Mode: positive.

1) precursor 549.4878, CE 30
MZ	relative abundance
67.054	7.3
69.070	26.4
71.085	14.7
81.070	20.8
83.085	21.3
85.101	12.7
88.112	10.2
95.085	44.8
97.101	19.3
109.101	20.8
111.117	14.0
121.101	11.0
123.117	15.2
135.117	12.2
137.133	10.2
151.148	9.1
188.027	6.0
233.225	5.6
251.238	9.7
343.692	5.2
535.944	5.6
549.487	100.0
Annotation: By mass alone: 151.148 C11H19+, 135.117 C10H15+, 121.101 C9H13+, 111.117 C8H15+, 109.101 C8H13+, 97.101 C7H13+, 95.085 C7H11+, 88.112 C5H14N+, 85.101 C6H13+, 83.085 C6H11+, 81.070 C6H9+, 71.085 C5H11+, 69.070 C5H9+, 67.054 C5H7+. Elutes at 20.9 min.

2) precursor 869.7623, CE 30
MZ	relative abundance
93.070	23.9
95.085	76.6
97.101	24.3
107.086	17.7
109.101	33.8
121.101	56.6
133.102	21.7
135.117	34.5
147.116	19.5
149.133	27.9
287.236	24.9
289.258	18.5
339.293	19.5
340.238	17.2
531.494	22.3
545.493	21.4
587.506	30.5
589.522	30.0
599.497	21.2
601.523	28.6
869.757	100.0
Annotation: By mass alone: 147.116 C11H15+, 121.101 C9H13+, 109.101 C8H13+, 107.086 C8H11+, 97.101 C7H13+, 95.085 C7H11+, 93.070 C7H9+. Elutes at 20.9 min.

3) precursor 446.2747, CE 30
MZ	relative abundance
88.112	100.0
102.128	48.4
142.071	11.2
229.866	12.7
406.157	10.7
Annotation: By mass alone: 102.128 C6H16N+, 88.112 C5H14N+. Candidate ion formulas, none certain: C22H40NO8+ (score 0.32, explains 62%). Elutes at 20.9 min.

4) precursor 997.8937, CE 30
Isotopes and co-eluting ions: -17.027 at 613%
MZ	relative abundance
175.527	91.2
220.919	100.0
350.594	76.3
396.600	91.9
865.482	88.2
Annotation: Ion formula probably C63H117N2O6+. This ion alone may not settle the call. Much of the strong signal is not assigned to this ion. Elutes at 20.9 min.

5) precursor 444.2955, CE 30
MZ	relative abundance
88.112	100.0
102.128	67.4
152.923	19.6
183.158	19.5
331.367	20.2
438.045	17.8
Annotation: By mass alone: 102.128 C6H16N+, 88.112 C5H14N+. Candidate ion formulas, none certain: C23H42NO7+ (score 0.22, explains 51%). Elutes at 20.9 min.

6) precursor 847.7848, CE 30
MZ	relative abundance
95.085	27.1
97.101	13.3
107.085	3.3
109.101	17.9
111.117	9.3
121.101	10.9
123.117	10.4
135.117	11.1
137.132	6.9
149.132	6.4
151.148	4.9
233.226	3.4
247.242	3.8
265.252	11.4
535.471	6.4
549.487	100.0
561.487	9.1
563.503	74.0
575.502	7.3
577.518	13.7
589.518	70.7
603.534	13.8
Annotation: By mass alone: 149.132 C11H17+, 137.132 C10H17+, 135.117 C10H15+, 123.117 C9H15+, 121.101 C9H13+, 111.117 C8H15+, 109.101 C8H13+, 97.101 C7H13+, 95.085 C7H11+. Elutes at 20.9 min.

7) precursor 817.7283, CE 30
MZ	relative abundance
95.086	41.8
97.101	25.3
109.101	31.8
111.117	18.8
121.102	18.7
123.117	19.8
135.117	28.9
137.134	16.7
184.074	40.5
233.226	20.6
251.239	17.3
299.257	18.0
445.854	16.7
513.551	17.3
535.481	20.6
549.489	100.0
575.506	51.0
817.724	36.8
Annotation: By mass alone: 135.117 C10H15+, 123.117 C9H15+, 111.117 C8H15+, 109.101 C8H13+, 97.101 C7H13+, 95.086 C7H11+. Elutes at 20.9 min.

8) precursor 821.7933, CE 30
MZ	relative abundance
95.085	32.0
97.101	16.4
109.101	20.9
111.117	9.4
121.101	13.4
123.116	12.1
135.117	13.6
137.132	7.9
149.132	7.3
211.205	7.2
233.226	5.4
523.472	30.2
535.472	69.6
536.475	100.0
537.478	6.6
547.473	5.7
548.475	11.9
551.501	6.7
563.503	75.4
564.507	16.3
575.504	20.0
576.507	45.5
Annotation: By mass alone: 149.132 C11H17+, 137.132 C10H17+, 135.117 C10H15+, 123.116 C9H15+, 121.101 C9H13+, 111.117 C8H15+, 109.101 C8H13+, 97.101 C7H13+, 95.085 C7H11+. The spectrum may be mixed. Elutes at 20.9 min.

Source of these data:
Source: Caenorhabditis elegans
Mass spectrometer: Thermo Orbitrap ID-X Tribrid
Medium: NGM plates with OP50, 51 mM NaCl
Genotype: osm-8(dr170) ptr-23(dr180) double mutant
Method: positive mode lipidomics, C18
Material: whole worms (day 1 adults)
Time: day 1 adult
Sample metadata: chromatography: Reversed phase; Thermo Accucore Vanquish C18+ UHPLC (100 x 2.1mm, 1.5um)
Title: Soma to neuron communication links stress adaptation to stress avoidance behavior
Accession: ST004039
